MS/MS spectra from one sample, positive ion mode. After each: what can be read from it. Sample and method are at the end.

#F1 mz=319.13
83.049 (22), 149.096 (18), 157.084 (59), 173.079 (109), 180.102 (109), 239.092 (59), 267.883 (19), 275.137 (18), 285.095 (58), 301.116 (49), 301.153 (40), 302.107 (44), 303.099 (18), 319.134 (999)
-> No confident match or formula. Elutes at 2.2 min.

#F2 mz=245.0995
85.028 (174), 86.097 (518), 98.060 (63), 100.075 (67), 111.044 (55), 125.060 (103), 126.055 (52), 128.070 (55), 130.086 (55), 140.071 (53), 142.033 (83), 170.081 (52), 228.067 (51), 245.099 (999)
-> Small ions: 86.097 C5H12N+. Commonly read as 86.097 (leucine or isoleucine immonium), though other structures fit. Elutes at 2.3 min.

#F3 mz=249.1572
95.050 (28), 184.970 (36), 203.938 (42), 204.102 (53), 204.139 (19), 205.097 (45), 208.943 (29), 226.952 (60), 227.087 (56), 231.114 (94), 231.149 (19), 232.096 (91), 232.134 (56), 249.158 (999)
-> Unknown. Elutes at 2.2 min.

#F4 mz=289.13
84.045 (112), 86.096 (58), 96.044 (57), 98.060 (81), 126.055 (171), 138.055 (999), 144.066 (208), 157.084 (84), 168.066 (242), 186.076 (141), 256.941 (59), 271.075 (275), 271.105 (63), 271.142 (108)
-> Small ions: 144.066 C6H10NO3+, 86.096 C5H12N+, 84.045 C4H6NO+. Elutes at 2.1 min.

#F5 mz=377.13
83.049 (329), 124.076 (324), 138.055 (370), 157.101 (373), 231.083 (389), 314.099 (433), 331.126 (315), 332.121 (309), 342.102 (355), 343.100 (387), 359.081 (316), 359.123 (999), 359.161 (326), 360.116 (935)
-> Small ions: 157.101 C12H13+. Elutes at 2.0 min.

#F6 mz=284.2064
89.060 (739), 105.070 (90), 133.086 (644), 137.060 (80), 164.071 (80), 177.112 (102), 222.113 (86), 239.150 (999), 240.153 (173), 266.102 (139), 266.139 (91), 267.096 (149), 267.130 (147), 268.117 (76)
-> Unknown. Elutes at 2.0 min.

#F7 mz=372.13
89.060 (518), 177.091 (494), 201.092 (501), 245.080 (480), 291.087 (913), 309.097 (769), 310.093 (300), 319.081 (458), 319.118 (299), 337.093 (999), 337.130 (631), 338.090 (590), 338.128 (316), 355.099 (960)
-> Small ions: 89.060 C4H9O2+. Commonly read as 89.060 (polyethylene glycol unit), though other structures fit. Elutes at 1.9 min.

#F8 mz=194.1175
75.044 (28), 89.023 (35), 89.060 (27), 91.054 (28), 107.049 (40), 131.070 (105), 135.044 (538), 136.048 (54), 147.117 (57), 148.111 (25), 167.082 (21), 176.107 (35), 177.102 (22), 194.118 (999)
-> Small ions: 147.117 C11H15+, 91.054 C7H7+, 75.044 C3H7O2+. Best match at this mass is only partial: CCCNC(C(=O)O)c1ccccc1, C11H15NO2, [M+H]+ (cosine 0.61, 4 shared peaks). Elutes at 2.0 min.

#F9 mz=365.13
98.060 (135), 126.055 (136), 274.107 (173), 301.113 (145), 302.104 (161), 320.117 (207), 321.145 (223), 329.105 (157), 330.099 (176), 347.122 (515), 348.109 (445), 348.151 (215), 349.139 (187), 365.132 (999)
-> No confident match or formula. Elutes at 2.1 min.

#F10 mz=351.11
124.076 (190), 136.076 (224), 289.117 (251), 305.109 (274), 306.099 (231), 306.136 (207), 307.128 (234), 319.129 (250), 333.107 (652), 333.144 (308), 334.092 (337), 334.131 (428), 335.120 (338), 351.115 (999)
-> No annotation. Elutes at 2.1 min.

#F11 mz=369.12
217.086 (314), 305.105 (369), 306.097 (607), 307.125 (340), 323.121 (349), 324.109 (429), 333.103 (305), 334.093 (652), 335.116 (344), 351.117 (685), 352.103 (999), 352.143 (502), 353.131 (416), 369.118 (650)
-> Reads as metal adduct ion. Estimated probability 0.52. Elutes at 2.2 min.

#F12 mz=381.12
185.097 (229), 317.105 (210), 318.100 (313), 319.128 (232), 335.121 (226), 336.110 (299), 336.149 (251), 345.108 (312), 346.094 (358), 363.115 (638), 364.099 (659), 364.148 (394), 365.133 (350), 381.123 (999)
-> Unknown. Elutes at 2.0 min.

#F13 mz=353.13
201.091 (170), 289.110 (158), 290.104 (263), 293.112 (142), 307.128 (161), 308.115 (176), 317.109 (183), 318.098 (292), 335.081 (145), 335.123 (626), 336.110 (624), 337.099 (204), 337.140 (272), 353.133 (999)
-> No confident match or formula. Elutes at 2.1 min.

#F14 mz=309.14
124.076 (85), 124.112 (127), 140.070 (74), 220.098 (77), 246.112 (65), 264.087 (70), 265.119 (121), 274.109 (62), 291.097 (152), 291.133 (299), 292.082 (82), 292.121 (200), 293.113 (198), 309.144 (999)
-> Likely calcium adduct ion: CaC12H29O4S+. Estimated probability 0.65. Elutes at 2.1 min.

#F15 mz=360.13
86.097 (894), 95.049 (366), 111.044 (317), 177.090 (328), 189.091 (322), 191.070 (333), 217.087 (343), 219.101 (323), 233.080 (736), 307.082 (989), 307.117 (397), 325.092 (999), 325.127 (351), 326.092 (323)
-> Small ions: 86.097 C5H12N+. Commonly read as 86.097 (leucine or isoleucine immonium), though other structures fit. Elutes at 1.9 min.

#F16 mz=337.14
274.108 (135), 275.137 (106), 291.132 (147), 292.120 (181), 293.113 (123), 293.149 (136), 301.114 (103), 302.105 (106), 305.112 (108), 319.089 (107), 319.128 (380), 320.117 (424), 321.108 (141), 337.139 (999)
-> Unassigned. Elutes at 2.2 min.

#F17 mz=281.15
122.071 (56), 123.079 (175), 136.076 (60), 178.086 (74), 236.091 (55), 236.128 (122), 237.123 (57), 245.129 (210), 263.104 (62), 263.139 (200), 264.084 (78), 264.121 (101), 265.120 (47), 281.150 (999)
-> No annotation. Elutes at 2.0 min.

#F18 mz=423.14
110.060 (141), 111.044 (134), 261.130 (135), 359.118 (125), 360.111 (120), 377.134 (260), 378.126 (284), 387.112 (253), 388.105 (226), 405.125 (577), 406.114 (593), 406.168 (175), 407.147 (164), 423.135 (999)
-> No annotation. Elutes at 2.2 min.

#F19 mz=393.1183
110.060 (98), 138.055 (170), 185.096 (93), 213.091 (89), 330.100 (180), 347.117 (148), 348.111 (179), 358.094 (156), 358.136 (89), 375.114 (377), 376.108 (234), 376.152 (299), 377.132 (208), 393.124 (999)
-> No confident match or formula. Elutes at 2.1 min.

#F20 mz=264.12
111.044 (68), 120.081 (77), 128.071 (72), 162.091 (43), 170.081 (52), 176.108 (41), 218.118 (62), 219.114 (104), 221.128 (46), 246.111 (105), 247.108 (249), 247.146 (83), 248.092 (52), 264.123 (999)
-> Small ions: 120.081 C8H10N+. Commonly read as 120.081 (phenylalanine immonium), though other structures fit. Elutes at 2.1 min.

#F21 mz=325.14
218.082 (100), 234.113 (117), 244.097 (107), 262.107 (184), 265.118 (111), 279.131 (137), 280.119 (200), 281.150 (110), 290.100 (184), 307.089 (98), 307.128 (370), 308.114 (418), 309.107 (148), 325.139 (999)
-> No annotation. Elutes at 2.2 min.

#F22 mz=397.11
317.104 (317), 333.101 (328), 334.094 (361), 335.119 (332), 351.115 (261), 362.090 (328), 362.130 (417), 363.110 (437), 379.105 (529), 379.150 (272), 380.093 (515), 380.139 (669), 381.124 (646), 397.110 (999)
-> Reads as metal adduct ion. Estimated probability 0.58. Elutes at 2.2 min.

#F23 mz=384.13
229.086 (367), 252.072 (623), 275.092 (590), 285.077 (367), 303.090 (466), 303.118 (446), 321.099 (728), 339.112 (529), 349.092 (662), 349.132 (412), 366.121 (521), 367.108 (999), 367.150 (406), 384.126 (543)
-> No confident match or formula. Elutes at 2.1 min.

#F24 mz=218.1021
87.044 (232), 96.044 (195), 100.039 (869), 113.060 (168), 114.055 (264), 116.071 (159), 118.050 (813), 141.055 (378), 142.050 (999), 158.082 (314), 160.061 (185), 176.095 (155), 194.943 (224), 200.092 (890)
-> Small ions: 142.050 C6H8NO3+, 118.050 C4H8NO3+, 116.071 C5H10NO2+, 114.055 C5H8NO2+, 100.039 C4H6NO2+, 87.044 C4H7O2+. Elutes at 2.2 min.

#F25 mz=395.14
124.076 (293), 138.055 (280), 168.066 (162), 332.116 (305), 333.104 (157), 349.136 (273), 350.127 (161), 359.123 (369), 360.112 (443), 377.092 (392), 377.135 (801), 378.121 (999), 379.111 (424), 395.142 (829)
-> Unassigned. Elutes at 2.0 min.

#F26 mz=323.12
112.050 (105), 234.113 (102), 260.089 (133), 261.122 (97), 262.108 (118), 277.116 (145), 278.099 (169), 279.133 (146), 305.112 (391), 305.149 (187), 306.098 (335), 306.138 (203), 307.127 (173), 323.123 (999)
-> Not annotated. Elutes at 2.3 min.

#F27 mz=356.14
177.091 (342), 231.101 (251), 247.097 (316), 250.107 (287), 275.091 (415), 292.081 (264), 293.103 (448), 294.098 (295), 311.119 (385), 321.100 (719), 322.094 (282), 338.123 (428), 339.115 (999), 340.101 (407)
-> Unknown. Elutes at 2.1 min.

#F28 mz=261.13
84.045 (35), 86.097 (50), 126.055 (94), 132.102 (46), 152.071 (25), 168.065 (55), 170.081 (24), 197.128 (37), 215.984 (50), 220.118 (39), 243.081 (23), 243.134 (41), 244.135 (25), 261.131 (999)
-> Unassigned. Elutes at 2.1 min.

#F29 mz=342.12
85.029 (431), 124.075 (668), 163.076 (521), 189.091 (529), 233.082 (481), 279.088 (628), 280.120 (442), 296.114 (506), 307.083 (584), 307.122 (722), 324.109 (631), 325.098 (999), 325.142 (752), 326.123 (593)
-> Small ions: 85.029 C4H5O2+. Elutes at 2.0 min.

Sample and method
Source given for the study: environmental samples
Instrument: Q Exactive
Preparation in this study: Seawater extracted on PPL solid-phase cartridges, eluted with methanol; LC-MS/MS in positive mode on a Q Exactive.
Extract: PPL solid-phase extraction
Material: seawater dissolved organic matter
Method: positive mode
Dataset: Marine DOM Hawaii K-Bay Survey
